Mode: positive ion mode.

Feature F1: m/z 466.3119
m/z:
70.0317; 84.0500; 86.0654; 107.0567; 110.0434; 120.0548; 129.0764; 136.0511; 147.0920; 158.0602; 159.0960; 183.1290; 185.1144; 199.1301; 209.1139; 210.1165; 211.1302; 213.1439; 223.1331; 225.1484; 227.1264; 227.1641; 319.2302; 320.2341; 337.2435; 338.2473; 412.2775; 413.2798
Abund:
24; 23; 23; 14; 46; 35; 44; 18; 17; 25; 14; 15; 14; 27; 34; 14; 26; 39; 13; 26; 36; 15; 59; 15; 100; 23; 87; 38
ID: Losses from the precursor: 3 H2O to 412.2775. Small ions: 147.0920 C9H11N2+. No confident formula. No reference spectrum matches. RT 232 s.

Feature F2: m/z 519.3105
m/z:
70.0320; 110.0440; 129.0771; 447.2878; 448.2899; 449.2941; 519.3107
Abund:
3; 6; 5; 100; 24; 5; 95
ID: Ion formula probably C31H44NaO5+. A better scan would help confirm this. Estimated probability 0.72. RT 240 s.

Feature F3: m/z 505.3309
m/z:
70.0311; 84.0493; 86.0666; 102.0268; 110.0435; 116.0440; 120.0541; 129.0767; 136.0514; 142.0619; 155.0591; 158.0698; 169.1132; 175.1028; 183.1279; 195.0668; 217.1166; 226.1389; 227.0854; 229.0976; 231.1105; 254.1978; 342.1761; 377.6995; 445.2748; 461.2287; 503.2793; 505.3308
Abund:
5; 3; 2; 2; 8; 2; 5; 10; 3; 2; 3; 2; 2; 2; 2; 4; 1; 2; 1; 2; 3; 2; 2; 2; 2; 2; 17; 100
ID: Ion formula probably C31H46NaO4+. This ion alone may not settle the call. RT 242 s.

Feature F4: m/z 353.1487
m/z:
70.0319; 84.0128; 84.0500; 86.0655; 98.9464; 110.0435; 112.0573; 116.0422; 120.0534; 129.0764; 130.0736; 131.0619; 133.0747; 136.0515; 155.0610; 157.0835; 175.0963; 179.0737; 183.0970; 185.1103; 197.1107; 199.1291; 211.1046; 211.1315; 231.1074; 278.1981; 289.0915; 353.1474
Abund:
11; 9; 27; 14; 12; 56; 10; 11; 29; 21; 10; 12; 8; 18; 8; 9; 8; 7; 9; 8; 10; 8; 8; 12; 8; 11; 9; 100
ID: No confident formula. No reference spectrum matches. RT 249 s.

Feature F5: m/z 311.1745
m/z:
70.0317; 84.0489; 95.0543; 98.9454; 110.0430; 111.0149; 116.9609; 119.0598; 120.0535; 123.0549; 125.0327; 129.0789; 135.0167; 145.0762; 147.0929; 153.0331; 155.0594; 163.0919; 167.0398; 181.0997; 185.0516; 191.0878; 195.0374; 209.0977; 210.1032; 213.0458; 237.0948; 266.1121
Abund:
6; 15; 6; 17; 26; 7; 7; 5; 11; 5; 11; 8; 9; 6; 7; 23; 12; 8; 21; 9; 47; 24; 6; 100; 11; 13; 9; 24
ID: Small ions: 145.0762 C9H9N2+, 119.0598 C7H7N2+. No confident formula. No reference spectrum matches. RT 260 s.

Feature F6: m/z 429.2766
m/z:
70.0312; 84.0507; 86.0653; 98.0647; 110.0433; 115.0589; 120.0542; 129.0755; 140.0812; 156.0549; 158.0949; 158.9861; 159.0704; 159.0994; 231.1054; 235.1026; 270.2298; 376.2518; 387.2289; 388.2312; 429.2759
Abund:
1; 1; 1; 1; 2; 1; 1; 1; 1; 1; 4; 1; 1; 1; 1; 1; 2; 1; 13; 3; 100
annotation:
-; -; -; -; -; -; -; -; -; -; -; -; -; -; -; -; -; -; C22H31N2O4+ loss of C3H6; -; precursor
ID: Ion formula probably C25H37N2O4+. Estimated probability 0.60. RT 263 s.

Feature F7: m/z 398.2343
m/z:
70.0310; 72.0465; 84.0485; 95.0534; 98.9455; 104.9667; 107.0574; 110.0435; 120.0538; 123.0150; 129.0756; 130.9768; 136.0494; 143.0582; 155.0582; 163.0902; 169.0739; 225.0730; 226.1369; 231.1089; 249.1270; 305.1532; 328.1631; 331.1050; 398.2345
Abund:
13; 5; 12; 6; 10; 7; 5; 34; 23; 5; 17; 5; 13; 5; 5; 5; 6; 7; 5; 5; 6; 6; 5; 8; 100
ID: Ion formula probably C24H32NO4+. A better scan would help confirm this. RT 270 s.

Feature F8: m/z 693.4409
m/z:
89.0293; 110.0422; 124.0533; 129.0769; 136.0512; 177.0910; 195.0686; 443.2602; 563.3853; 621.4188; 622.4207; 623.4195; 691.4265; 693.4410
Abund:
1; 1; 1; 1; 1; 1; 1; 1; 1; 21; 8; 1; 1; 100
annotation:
-; -; -; -; -; -; -; C21H40NaO8+; -; -; -; -; -; precursor
ID: Ion formula probably C33H66NaO13+. Estimated probability 0.62. RT 276 s.
Ranked candidates for C33H66O13 [M+Na]+: CC(O)COC(C)COC(C)COC(C)COC(C)COC(C)COC(C)COC(C)COC(C)COC(C)COCCC(=O)O (49%); other (51%)

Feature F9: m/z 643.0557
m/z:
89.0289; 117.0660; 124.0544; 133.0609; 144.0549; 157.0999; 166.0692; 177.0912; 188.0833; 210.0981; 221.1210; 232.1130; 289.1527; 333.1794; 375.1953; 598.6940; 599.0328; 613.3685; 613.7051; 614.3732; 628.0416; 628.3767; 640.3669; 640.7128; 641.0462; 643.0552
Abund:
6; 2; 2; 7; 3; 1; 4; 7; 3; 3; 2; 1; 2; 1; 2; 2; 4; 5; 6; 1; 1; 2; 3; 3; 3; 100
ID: Small ions: 144.0549 C8H6N3+, 117.0660 C4H9N2O2+. No confident formula. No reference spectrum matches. RT 314 s.

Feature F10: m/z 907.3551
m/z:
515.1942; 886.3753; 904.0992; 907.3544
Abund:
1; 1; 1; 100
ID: Ion formula probably C42H60NaO20+. A better scan would help confirm this. RT 395 s.

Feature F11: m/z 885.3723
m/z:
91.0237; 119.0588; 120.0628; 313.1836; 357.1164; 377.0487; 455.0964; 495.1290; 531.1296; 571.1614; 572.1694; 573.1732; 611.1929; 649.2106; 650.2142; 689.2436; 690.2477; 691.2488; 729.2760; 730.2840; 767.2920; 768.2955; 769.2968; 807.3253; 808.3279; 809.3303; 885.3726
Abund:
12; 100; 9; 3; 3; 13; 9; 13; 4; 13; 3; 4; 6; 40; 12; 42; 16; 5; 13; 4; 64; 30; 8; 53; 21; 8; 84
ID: Ion formula probably C42H61O20+. This ion alone may not settle the call. RT 397 s.

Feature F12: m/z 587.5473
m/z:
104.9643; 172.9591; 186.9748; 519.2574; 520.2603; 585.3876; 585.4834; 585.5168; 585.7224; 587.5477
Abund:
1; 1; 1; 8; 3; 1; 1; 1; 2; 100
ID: Likely inorganic or metal-containing ion. A better scan would help confirm this. Estimated probability 0.78. RT 431 s.

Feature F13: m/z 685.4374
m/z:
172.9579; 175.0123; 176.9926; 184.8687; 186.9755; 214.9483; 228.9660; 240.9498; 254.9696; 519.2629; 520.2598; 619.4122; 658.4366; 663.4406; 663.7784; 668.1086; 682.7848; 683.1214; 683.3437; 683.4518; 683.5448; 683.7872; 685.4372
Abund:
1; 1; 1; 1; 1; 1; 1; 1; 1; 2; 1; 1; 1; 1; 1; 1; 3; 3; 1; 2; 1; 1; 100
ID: Ion formula probably C42H63NaO4P+. This ion alone may not settle the call. RT 434 s.

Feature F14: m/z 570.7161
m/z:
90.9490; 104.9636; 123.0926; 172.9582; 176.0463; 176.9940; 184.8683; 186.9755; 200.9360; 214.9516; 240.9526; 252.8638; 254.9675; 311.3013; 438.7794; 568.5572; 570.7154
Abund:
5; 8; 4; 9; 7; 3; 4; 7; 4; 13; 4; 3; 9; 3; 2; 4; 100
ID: Likely inorganic or metal-containing ion. Estimated probability 0.80. RT 436 s.

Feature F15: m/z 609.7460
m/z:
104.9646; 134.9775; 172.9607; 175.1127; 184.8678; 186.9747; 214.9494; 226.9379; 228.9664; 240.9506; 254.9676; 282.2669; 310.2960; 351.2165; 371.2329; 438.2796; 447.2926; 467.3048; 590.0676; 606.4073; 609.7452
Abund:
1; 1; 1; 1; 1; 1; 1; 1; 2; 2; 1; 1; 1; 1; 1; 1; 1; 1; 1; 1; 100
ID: Likely inorganic or metal-containing ion. A better scan would help confirm this. Estimated probability 0.78. RT 453 s.

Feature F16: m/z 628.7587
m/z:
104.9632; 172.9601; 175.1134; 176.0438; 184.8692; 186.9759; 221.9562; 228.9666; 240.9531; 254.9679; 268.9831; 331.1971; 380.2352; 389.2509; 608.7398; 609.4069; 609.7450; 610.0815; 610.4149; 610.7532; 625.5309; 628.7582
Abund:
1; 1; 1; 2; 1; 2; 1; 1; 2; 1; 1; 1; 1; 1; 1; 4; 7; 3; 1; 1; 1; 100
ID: Likely inorganic or metal-containing ion. Estimated probability 0.65. RT 460 s.

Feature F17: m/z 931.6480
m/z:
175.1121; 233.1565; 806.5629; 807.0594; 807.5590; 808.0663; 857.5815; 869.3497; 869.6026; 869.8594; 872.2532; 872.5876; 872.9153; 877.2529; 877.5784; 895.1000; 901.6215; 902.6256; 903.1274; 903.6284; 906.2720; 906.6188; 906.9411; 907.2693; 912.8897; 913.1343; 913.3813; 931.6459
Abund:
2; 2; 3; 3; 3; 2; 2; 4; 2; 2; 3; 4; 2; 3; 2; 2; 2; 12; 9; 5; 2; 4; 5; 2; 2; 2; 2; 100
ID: No confident formula. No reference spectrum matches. RT 461 s.

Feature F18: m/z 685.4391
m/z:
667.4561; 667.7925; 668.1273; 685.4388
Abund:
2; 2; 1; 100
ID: Ion formula probably C42H63NaO4P+. This ion alone may not settle the call. RT 494 s.

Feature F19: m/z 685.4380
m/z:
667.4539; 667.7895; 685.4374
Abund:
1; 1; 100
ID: The ion is C42H63NaO4P+. This ion alone may not settle the call. RT 495 s.

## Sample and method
Organism: Paenibacillus
Instrument: impact HD
Time: 48 h
Material: bacterial culture extract
Medium: Nutrient Broth
Study: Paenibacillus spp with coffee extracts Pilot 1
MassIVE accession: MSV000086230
